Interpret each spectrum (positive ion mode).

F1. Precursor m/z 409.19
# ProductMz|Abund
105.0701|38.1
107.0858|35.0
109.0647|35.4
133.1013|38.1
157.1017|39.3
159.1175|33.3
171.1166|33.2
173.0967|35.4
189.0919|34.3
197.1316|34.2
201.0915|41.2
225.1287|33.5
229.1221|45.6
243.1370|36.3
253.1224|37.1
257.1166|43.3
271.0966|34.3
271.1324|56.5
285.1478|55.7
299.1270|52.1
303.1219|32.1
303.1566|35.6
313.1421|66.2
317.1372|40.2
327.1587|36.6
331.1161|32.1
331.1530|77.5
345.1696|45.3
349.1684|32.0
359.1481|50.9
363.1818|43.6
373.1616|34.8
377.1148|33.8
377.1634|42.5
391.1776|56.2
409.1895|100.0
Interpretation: Reads as calcium adduct ion (CaC17H36NO5Cl+). RT 7.1 min.

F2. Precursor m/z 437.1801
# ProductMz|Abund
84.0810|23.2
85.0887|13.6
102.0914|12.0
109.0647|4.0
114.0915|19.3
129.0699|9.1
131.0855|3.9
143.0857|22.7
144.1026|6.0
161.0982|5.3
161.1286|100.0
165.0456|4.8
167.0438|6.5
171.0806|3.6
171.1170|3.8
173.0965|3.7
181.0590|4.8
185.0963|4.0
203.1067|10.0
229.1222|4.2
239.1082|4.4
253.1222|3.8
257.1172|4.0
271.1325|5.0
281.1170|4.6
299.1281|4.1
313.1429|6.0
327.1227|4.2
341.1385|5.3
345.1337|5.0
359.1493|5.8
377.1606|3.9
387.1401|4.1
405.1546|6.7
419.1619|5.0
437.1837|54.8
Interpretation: Fragments with one fitting formula: 161.1286 C7H17N2O2+, 144.1026 C7H14NO2+, 143.0857 C11H11+, 129.0699 C10H9+, 114.0915 C6H12NO+, 102.0914 C5H12NO+, 84.0810 C5H10N+. Possible markers: 84.0810 (lysine or pipecolate immonium). RT 7.1 min.

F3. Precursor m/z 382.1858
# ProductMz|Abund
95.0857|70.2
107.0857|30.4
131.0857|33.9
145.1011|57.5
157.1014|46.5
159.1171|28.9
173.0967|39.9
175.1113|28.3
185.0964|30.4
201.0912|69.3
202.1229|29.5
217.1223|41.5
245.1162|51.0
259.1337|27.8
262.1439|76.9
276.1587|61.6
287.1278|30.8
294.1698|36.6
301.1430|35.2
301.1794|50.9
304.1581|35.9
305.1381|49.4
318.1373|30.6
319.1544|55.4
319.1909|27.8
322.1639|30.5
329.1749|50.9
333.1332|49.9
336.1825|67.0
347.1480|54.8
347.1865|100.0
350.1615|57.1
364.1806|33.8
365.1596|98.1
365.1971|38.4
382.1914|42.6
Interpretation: Fragments with one fitting formula: 159.1171 C12H15+, 131.0857 C10H11+, 107.0857 C8H11+, 95.0857 C7H11+. RT 7.1 min.

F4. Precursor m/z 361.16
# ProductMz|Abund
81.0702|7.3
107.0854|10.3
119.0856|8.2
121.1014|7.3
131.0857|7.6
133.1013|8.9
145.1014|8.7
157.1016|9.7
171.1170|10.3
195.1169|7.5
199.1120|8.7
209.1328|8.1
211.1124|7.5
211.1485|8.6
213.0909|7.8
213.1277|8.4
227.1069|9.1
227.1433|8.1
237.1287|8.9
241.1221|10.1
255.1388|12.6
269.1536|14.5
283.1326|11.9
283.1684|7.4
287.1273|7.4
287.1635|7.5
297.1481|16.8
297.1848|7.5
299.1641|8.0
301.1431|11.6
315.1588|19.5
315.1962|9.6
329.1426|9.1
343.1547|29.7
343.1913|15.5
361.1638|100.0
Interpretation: Reads as calcium adduct ion (CaC15H31NO4S+). RT 7.2 min.

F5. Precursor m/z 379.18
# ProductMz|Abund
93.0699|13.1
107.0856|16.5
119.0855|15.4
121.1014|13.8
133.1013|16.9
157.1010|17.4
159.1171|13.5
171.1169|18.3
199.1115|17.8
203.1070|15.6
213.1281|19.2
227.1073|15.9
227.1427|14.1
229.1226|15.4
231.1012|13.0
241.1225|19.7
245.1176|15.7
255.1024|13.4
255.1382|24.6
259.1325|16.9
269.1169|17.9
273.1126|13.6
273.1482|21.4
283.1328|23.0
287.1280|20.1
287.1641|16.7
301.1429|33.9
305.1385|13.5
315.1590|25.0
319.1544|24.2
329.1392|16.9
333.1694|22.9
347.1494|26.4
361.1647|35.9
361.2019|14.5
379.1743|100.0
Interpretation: Reads as calcium adduct ion (CaC16H34NO4Cl+). RT 7.4 min.

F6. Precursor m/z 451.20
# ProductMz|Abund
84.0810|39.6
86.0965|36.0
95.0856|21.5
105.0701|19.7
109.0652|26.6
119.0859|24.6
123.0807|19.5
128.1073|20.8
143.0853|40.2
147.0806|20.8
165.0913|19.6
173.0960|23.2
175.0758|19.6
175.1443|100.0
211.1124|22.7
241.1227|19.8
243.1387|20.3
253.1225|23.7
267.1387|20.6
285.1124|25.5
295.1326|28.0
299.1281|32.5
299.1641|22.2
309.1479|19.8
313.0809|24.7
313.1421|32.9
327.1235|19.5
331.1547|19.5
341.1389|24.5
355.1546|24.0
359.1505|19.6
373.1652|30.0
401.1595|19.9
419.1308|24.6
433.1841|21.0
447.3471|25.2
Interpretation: Fragments with one fitting formula: 143.0853 C11H11+, 128.1073 C7H14NO+, 123.0807 C8H11O+, 119.0859 C9H11+, 109.0652 C7H9O+, 105.0701 C8H9+, 95.0856 C7H11+, 86.0965 C5H12N+, 84.0810 C5H10N+. Possible markers: 86.0965 (leucine or isoleucine immonium), 84.0810 (lysine or pipecolate immonium). RT 7.4 min.

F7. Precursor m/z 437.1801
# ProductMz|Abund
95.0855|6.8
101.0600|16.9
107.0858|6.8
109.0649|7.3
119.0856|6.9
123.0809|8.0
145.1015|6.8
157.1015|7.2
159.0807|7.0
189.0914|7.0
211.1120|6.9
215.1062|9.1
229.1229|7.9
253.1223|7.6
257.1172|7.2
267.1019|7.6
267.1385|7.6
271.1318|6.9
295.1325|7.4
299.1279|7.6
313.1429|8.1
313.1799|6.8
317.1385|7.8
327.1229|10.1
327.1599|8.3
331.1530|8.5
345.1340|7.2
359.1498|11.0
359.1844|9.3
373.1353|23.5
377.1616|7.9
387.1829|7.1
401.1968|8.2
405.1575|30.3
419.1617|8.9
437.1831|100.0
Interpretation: Fragments with one fitting formula: 123.0809 C8H11O+, 119.0856 C9H11+, 109.0649 C7H9O+, 107.0858 C8H11+, 101.0600 C5H9O2+, 95.0855 C7H11+. RT 7.4 min.

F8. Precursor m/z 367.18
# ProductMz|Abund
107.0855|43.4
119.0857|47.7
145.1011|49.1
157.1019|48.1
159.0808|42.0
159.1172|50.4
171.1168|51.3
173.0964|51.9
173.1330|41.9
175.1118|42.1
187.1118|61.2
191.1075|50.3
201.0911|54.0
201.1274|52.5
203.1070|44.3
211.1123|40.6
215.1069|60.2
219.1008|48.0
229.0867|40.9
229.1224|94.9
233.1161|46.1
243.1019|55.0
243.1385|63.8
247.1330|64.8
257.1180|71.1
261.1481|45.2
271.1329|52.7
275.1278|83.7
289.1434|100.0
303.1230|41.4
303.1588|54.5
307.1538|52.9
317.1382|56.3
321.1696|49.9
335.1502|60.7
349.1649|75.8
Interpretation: Reads as calcium adduct ion (CaC18H31O5+). RT 7.4 min.

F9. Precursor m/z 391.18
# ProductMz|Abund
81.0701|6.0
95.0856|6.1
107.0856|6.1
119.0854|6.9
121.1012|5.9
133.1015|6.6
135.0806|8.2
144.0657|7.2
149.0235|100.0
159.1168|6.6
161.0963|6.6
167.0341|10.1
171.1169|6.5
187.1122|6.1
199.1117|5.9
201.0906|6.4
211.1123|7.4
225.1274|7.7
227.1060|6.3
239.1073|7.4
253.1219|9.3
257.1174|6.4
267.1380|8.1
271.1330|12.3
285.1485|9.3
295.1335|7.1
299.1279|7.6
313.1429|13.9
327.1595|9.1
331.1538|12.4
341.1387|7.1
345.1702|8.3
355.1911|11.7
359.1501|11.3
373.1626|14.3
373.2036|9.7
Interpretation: Fragments with one fitting formula: 171.1169 C13H15+, 159.1168 C12H15+, 144.0657 C6H10NO3+, 135.0806 C9H11O+, 133.1015 C10H13+, 121.1012 C9H13+, 119.0854 C9H11+, 107.0856 C8H11+, 95.0856 C7H11+, 81.0701 C6H9+. RT 7.4 min.

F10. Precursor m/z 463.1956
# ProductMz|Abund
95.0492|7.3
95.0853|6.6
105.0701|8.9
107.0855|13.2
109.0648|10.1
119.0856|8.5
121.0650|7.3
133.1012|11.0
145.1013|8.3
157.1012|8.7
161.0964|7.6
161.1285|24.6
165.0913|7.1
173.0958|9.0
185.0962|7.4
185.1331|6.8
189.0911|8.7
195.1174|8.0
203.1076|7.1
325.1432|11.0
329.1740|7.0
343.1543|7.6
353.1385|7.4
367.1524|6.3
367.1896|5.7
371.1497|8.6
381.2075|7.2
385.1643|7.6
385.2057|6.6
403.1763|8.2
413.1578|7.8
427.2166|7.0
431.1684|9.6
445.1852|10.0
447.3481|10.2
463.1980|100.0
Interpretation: Fragments with one fitting formula: 161.1285 C7H17N2O2+, 133.1012 C10H13+, 121.0650 C8H9O+, 119.0856 C9H11+, 109.0648 C7H9O+, 107.0855 C8H11+, 105.0701 C8H9+, 95.0853 C7H11+, 95.0492 C6H7O+. RT 7.5 min.

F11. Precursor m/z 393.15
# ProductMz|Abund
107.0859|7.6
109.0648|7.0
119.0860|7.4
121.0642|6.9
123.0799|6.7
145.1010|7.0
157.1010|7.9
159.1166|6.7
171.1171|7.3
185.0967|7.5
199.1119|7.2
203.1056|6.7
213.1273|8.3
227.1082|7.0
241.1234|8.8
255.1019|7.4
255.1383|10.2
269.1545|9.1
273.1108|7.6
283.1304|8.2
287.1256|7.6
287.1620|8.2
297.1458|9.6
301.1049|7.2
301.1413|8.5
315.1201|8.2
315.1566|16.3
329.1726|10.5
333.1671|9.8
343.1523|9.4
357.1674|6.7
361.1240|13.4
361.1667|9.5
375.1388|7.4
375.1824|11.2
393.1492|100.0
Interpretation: Reads as calcium adduct ion (CaC15H31NO6S+). RT 7.5 min.

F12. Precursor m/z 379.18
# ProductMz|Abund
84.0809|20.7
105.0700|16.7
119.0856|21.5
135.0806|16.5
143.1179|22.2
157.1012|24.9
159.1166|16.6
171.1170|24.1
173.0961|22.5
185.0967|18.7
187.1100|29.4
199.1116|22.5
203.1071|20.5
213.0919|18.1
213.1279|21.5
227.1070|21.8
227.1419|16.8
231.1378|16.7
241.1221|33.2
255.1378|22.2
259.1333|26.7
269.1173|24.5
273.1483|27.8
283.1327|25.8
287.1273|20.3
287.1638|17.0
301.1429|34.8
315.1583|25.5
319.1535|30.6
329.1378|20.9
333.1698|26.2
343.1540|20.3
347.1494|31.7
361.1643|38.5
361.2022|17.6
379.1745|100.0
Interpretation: Reads as calcium adduct ion (CaC16H34NO4Cl+). RT 7.5 min.

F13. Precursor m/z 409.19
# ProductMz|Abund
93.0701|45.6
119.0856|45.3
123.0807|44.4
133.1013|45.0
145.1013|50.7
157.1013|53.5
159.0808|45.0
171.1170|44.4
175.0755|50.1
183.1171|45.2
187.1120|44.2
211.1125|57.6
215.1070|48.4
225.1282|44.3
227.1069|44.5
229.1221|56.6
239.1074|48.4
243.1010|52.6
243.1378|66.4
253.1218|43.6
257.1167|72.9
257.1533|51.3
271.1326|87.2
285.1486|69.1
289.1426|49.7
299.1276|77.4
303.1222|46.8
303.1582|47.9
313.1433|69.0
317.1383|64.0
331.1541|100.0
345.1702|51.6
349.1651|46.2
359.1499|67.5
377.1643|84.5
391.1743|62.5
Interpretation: Reads as calcium adduct ion (CaC17H36NO5Cl+). RT 7.6 min.

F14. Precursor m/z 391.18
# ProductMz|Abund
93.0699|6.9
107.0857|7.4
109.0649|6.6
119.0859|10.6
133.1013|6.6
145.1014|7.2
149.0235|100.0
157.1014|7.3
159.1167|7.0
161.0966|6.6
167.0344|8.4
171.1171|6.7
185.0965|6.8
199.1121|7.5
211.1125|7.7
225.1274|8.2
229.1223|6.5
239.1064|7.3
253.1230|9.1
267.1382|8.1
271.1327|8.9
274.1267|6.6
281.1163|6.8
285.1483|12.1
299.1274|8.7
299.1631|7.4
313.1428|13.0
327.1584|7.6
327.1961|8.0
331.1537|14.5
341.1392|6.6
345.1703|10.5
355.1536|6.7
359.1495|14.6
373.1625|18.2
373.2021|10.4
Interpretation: Fragments with one fitting formula: 171.1171 C13H15+, 159.1167 C12H15+, 133.1013 C10H13+, 119.0859 C9H11+, 109.0649 C7H9O+, 107.0857 C8H11+, 93.0699 C7H9+. RT 7.7 min.

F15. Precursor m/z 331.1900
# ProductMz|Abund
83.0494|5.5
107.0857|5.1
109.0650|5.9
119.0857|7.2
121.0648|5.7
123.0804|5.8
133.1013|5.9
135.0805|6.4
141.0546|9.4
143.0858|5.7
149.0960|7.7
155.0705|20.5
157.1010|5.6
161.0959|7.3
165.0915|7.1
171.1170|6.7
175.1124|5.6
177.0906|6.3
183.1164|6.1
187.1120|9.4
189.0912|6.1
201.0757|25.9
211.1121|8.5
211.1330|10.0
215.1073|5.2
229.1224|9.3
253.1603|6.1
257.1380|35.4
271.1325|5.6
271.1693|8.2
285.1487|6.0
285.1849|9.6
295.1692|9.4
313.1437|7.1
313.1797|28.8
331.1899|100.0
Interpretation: Fragments with one fitting formula: 171.1170 C13H15+, 155.0705 C8H11O3+, 143.0858 C11H11+, 141.0546 C7H9O3+, 135.0805 C9H11O+, 133.1013 C10H13+, 119.0857 C9H11+, 109.0650 C7H9O+, 107.0857 C8H11+, 83.0494 C5H7O+. RT 7.7 min.

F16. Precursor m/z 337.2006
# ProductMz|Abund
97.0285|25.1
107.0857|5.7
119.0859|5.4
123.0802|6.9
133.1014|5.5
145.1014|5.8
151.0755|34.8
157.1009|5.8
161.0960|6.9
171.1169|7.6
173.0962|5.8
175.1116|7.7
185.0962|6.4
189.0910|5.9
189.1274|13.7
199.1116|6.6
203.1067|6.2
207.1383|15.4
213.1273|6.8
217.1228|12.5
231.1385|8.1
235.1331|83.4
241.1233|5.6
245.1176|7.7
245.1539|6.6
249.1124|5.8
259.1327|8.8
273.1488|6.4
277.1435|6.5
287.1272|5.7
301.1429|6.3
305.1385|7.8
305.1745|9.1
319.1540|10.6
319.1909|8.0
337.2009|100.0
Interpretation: Fragments with one fitting formula: 171.1169 C13H15+, 133.1014 C10H13+, 119.0859 C9H11+, 107.0857 C8H11+, 97.0285 C5H5O2+. RT 7.7 min.

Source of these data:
Source given for the study: environmental samples
Mass spectrometer: Q Exactive
Preparation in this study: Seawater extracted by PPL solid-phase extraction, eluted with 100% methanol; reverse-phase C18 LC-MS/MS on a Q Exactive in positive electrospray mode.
Material: seawater dissolved organic matter
Method: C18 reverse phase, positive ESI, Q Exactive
Latitude and longitude as deposited: 34.85 N, 121.53 W
Extract: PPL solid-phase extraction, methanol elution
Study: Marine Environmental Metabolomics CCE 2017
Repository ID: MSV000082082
